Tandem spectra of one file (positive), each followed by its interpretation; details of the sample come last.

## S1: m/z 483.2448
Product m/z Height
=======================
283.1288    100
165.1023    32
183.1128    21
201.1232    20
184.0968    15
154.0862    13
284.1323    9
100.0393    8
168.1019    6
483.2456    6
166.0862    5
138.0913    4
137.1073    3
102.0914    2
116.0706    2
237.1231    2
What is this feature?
Ion formula probably C22H35N4O8+. Estimated probability 0.57. Elutes at 3.1 min.
Peak assignments: 100.0393 C4H6NO2+; 138.0913 C8H12NO+; 154.0862 C8H12NO2+; 165.1023 C9H13N2O+; 166.0862 C9H12NO2+; 168.1019 C9H14NO2+; 183.1128 C9H15N2O2+; 184.0968 C9H14NO3+; 283.1288 C13H19N2O5+; 483.2456 C22H35N4O8+ (precursor)

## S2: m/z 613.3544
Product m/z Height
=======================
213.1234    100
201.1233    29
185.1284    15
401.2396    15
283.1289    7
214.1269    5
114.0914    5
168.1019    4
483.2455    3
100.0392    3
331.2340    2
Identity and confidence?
C28H49N6O9+; most likely C28H48N6O9 as [M+H]+. No structure assigned. Estimated probability 0.89. Elutes at 3.1 min.
Peak assignments: 114.0914 C6H12NO+; 185.1284 C9H17N2O2+; 213.1234 C10H17N2O3+; 401.2396 C18H33N4O6+

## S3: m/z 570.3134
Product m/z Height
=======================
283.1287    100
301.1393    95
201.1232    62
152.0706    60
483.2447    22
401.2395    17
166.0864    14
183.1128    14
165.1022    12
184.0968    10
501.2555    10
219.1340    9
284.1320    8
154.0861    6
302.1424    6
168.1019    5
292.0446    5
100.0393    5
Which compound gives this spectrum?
Ion formula probably C26H44N5O9+. Estimated probability 0.52. Elutes at 3.1 min.
Peak assignments: 100.0393 C4H6NO2+; 152.0706 C8H10NO2+; 154.0861 C8H12NO2+; 165.1022 C9H13N2O+; 166.0864 C9H12NO2+; 168.1019 C9H14NO2+; 183.1128 C9H15N2O2+; 184.0968 C9H14NO3+; 219.1340 C9H19N2O4+; 283.1287 C13H19N2O5+; 292.0446 C13H10NO7+; 301.1393 C13H21N2O6+; 401.2395 C18H33N4O6+; 483.2447 C22H35N4O8+ (C4H9NO lost); 501.2555 C22H37N4O9+ (C4H7N lost)

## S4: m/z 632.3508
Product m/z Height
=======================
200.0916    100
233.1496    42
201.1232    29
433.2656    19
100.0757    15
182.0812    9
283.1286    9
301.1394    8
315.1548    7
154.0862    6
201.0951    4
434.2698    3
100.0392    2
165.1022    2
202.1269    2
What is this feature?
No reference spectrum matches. Formula: undetermined. Elutes at 3.1 min.

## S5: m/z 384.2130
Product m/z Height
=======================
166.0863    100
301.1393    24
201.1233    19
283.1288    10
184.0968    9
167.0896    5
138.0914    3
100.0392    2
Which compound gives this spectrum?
Ion formula probably C18H30N3O6+. Estimated probability 0.58. Elutes at 3.1 min.
Peak assignments: 166.0863 C9H12NO2+; 184.0968 C9H14NO3+; 283.1288 C13H19N2O5+; 301.1393 C13H21N2O6+ (C5H9N lost)

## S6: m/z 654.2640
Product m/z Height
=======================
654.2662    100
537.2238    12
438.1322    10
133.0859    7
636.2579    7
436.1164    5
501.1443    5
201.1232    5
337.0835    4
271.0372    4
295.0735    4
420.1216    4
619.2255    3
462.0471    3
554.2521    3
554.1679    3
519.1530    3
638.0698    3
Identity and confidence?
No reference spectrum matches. Formula: undetermined. Neutral losses: H2O + NH3 to 619.2255. Elutes at 3.1 min.

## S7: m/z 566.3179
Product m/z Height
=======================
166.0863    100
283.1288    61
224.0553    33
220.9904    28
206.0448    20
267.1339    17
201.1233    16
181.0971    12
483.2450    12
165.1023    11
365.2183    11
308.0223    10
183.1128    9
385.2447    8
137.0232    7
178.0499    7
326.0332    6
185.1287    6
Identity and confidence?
Ion formula probably C27H44N5O8+. This ion alone may not settle the call. Estimated probability 0.75. Elutes at 3.1 min.
Peak assignments: 137.0232 C7H5O3+; 165.1023 C9H13N2O+; 166.0863 C9H12NO2+; 178.0499 C9H8NO3+; 181.0971 C9H13N2O2+; 183.1128 C9H15N2O2+; 185.1287 C9H17N2O2+; 206.0448 C10H8NO4+; 220.9904 C4H3N3O8+•; 224.0553 C10H10NO5+; 267.1339 C13H19N2O4+; 283.1288 C13H19N2O5+; 385.2447 C18H33N4O5+; 483.2450 C22H35N4O8+ (C5H9N lost)

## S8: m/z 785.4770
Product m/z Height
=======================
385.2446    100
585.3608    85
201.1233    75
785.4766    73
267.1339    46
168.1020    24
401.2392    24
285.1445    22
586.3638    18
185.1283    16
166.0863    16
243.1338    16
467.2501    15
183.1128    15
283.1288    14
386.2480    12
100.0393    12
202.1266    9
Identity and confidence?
C36H65N8O11+; most likely C36H64N8O11 as [M+H]+. No structure assigned. Likely class: Macrolactams. Estimated probability 0.84. Elutes at 3.1 min.
Peak assignments: 100.0393 C4H6NO2+; 166.0863 C9H12NO2+; 168.1020 C9H14NO2+; 183.1128 C9H15N2O2+; 185.1283 C9H17N2O2+; 243.1338 C11H19N2O4+; 785.4766 C36H65N8O11+ (precursor)

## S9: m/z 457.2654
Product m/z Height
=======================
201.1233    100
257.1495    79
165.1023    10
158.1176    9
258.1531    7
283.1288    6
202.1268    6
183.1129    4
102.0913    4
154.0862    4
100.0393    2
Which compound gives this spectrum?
C21H37N4O7+; most likely C21H36N4O7 as [M+H]+. No structure assigned. Estimated probability 0.84. Elutes at 3.1 min.
Peak assignments: 102.0913 C5H12NO+; 154.0862 C8H12NO2+; 158.1176 C8H16NO2+; 165.1023 C9H13N2O+; 183.1129 C9H15N2O2+; 257.1495 C12H21N2O4+; 283.1288 C13H19N2O5+
Possible structures for C21H36N4O7 [M+H]+ (probability): 15% CCC(=O)N(O)CCCCCNC(=O)CCC(=O)N(O)CCCCCN1C(=O)CCC1=O (in silico); 85% something else

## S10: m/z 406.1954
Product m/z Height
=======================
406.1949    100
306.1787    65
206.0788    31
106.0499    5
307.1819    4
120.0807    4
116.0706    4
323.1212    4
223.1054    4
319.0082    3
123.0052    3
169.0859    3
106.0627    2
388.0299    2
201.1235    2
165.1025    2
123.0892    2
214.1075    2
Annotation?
Ion formula probably C18H29N3NaO6+. This ion alone may not settle the call. Estimated probability 0.72. Elutes at 3.2 min.
Peak assignments: 106.0499 C3H8NO3+; 116.0706 C5H10NO2+; 120.0807 C8H10N+; 123.0052 C4H4NaO3+; 206.0788 C9H13NNaO3+; 223.1054 C9H16N2NaO3+; 306.1787 C14H25N3NaO3+; 323.1212 C13H20N2NaO6+ (C5H9N lost); 406.1949 C18H29N3NaO6+ (precursor)

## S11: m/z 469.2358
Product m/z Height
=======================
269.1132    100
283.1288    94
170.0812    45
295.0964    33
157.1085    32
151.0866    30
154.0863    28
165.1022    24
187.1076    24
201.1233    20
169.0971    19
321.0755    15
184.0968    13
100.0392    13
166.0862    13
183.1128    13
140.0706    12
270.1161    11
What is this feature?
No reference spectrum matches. Formula: undetermined. Small ions: 100.0392 C4H6NO2+. Elutes at 3.2 min.

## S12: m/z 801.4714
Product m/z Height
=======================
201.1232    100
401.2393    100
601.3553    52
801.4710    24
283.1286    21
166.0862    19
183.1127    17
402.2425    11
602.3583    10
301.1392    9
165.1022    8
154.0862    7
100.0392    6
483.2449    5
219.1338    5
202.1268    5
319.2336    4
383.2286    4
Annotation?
Ion formula probably C36H65N8O12+. Estimated probability 0.75. Elutes at 3.2 min.
Peak assignments: 100.0392 C4H6NO2+; 154.0862 C8H12NO2+; 165.1022 C9H13N2O+; 166.0862 C9H12NO2+; 183.1127 C9H15N2O2+; 219.1338 C9H19N2O4+; 283.1286 C13H19N2O5+; 801.4710 C36H65N8O12+ (precursor)

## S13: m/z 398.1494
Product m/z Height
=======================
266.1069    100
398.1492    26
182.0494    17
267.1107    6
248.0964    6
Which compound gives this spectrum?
Likely 2-Methylthioribosyl-trans-zeatin, CSc1nc(NCC=C(C)CO)c2ncn(C3OC(CO)C(O)C3O)c2n1 (C16H23N5O5S, [M+H]+). Estimated probability 0.71. Elutes at 3.3 min.
Peak assignments: 182.0494 C6H8N5S+; 266.1069 C11H16N5OS+ (*n1cnc2c(NCC=C(C)CO)nc(SC)nc21); 398.1492 C16H24N5O5S+ (precursor)
Possible structures for C16H23N5O5S [M+H]+ (probability): 71% 2-Methylthioribosyl-trans-zeatin, CSc1nc(NCC=C(C)CO)c2ncn(C3OC(CO)C(O)C3O)c2n1; 29% something else

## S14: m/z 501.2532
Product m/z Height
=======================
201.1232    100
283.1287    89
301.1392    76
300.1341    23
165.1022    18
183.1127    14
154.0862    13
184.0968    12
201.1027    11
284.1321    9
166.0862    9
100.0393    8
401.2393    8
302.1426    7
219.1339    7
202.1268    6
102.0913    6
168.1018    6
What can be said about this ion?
C22H37N4O9+; most likely C22H36N4O9 as [M+H]+. No structure assigned. Estimated probability 0.87. Elutes at 3.3 min.
Peak assignments: 100.0393 C4H6NO2+; 102.0913 C5H12NO+; 154.0862 C8H12NO2+; 165.1022 C9H13N2O+; 166.0862 C9H12NO2+; 168.1018 C9H14NO2+; 183.1127 C9H15N2O2+; 184.0968 C9H14NO3+; 201.1027 C12H13N2O+; 219.1339 C9H19N2O4+; 283.1287 C13H19N2O5+; 301.1392 C13H21N2O6+; 401.2393 C18H33N4O6+
Possible structures for C22H36N4O9 [M+H]+ (probability): 16% O=C1CCC(=O)OC(=O)CCC(=O)N(O)CCCCCNC(=O)CCC(=O)N(O)CCCCCN1 (in silico); 84% something else

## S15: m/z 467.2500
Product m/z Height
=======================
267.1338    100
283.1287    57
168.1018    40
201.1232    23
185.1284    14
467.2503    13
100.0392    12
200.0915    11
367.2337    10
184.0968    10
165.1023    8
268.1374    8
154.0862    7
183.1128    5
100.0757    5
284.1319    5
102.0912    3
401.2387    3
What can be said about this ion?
Ion formula probably C22H35N4O7+. Estimated probability 0.81. Elutes at 3.3 min.
Peak assignments: 100.0392 C4H6NO2+; 100.0757 C5H10NO+; 154.0862 C8H12NO2+; 165.1023 C9H13N2O+; 168.1018 C9H14NO2+; 183.1128 C9H15N2O2+; 184.0968 C9H14NO3+; 185.1284 C9H17N2O2+; 200.0915 C9H14NO4+; 267.1338 C13H19N2O4+; 283.1287 C13H19N2O5+; 367.2337 C18H31N4O4+; 467.2503 C22H35N4O7+ (precursor)

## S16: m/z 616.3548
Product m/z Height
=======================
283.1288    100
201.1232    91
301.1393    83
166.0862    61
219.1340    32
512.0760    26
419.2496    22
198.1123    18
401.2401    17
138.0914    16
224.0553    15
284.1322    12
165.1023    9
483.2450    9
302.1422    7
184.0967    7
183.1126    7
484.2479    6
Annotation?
C28H50N5O10+; most likely C28H49N5O10 as [M+H]+. No structure assigned. Estimated probability 0.75. Elutes at 3.3 min.
Peak assignments: 138.0914 C8H12NO+; 165.1023 C9H13N2O+; 166.0862 C9H12NO2+; 183.1126 C9H15N2O2+; 184.0967 C9H14NO3+; 198.1123 C10H16NO3+; 219.1340 C9H19N2O4+; 224.0553 C10H10NO5+; 283.1288 C13H19N2O5+; 301.1393 C13H21N2O6+; 419.2496 C18H35N4O7+; 483.2450 C22H35N4O8+

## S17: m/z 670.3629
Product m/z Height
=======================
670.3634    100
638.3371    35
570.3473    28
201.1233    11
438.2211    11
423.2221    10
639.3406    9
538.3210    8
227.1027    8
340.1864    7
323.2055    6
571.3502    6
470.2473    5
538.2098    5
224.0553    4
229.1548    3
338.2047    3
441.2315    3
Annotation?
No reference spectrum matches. Formula: undetermined. Neutral losses: CH4O to 638.3371, C5H8O4 to 538.3210. Elutes at 3.3 min.

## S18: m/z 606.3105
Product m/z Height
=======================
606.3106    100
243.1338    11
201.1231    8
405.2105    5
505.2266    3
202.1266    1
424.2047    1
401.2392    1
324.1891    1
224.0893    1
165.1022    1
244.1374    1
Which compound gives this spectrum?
Ion formula probably C27H45N5NaO9+. This ion alone may not settle the call. Estimated probability 0.77. Elutes at 3.4 min.
Peak assignments: 165.1022 C9H13N2O+; 224.0893 C9H15NNaO4+; 243.1338 C11H19N2O4+; 606.3106 C27H45N5NaO9+ (precursor)

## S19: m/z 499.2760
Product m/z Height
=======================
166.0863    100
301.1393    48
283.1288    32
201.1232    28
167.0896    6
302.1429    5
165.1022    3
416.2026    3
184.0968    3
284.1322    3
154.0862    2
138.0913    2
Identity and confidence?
Ion formula probably C23H39N4O8+. Estimated probability 0.56. Elutes at 3.4 min.
Peak assignments: 166.0863 C9H12NO2+; 283.1288 C13H19N2O5+; 301.1393 C13H21N2O6+

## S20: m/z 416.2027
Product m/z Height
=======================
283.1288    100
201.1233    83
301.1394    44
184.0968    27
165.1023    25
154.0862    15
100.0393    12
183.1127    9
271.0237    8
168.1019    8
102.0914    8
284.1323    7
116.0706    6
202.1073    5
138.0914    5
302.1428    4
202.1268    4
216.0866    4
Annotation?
C18H30N3O8+; most likely C18H29N3O8 as [M+H]+. No structure assigned. Estimated probability 0.76. Elutes at 3.4 min.
Peak assignments: 100.0393 C4H6NO2+; 102.0914 C5H12NO+; 116.0706 C5H10NO2+; 138.0914 C8H12NO+; 154.0862 C8H12NO2+; 165.1023 C9H13N2O+; 168.1019 C9H14NO2+; 183.1127 C9H15N2O2+; 184.0968 C9H14NO3+; 202.1073 C9H16NO4+; 283.1288 C13H19N2O5+; 301.1394 C13H21N2O6+

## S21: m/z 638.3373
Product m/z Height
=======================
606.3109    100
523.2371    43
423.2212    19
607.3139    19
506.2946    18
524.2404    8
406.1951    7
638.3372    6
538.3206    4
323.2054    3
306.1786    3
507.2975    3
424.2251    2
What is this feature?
C28H49N5NaO10+; most likely C28H49N5O10 as [M+Na]+. No structure assigned. This ion alone may not settle the call. Estimated probability 0.72. Elutes at 3.5 min.
Peak assignments: 506.2946 C23H41N5NaO6+; 523.2371 C22H36N4NaO9+; 606.3109 C27H45N5NaO9+ (CH4O lost); 638.3372 C28H49N5NaO10+ (precursor)

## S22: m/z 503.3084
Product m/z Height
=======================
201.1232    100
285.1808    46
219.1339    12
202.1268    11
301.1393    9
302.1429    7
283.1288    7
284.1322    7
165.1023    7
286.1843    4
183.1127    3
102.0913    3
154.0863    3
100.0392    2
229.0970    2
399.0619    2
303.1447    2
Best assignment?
[M+H]+ of C23H42N4O8; a weak lead is tenacibactin C, CC(C)CC(=O)N(O)CCCCCNC(=O)CCC(=O)N(O)CCCCCNC(=O)CCC(=O)O or something close to it. Likely class: Fatty Acyls. Estimated probability 0.61. Elutes at 3.5 min.
Peak assignments: 165.1023 C9H13N2O+; 219.1339 C9H19N2O4+; 283.1288 C13H19N2O5+; 285.1808 C14H25N2O4+; 301.1393 C13H21N2O6+

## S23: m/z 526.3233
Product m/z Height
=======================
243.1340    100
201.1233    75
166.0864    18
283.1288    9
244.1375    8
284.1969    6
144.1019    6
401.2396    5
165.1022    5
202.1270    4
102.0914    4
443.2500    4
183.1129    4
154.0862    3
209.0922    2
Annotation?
Ion formula probably C25H44N5O7+. A better scan would help confirm this. Estimated probability 0.70. Elutes at 3.5 min.
Peak assignments: 144.1019 C7H14NO2+; 165.1022 C9H13N2O+; 166.0864 C9H12NO2+; 243.1340 C11H19N2O4+; 283.1288 C13H19N2O5+; 284.1969 C14H26N3O3+; 401.2396 C18H33N4O6+

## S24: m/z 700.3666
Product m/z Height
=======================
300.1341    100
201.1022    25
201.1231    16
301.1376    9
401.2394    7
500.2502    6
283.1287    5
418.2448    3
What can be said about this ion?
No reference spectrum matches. Formula: undetermined. Elutes at 3.6 min.

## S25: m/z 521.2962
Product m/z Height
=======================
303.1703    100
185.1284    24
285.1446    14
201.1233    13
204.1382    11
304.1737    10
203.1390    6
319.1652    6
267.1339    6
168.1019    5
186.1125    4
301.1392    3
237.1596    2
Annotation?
C26H41N4O7+; most likely C26H40N4O7 as [M+H]+. No structure assigned. A better scan would help confirm this. Estimated probability 0.74. Elutes at 3.6 min.
Peak assignments: 168.1019 C9H14NO2+; 185.1284 C9H17N2O2+; 203.1390 C9H19N2O3+; 204.1382 C13H18NO+; 267.1339 C13H19N2O4+; 285.1446 C13H21N2O5+; 303.1703 C17H23N2O3+; 319.1652 C17H23N2O4+

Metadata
Source: Streptomyces sp.
Instrument: Q Exactive
Sample: time: 14 days; extract: methanol; material: culture extract; medium: ISP-2 agar; method: C18 reversed phase, positive mode DDA, Q Exactive
Study: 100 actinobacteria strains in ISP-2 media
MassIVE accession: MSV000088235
